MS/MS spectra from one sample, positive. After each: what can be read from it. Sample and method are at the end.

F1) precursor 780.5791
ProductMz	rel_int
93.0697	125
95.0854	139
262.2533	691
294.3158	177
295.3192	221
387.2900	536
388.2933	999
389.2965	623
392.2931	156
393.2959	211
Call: Best ion formula, uncertain: C45H81NO7P+. What was isolated is the M+2 isotope of that ion. Retention 3496 s.

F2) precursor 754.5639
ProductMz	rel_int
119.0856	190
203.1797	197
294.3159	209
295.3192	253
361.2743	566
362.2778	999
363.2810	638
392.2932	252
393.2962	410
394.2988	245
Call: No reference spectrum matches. No formula scored well. Fragments with one fitting formula: 119.0856 C9H11+. Retention 3499 s.

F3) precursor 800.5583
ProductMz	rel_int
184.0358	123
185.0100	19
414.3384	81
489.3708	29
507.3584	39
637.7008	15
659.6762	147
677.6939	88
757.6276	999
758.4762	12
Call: Best ion formula, uncertain: C45H80NNaO7P+. A better scan would help confirm this. Some main peaks are unassigned, so the spectrum may be mixed. Retention 3500 s.

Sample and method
Organism: Homo sapiens
Acquired on: LTQ Orbitrap Velos
Method: lipidomics, positive mode
Treatment: mock infection
Time: 0 hours
Material: Calu-3 2B4 cells
Study: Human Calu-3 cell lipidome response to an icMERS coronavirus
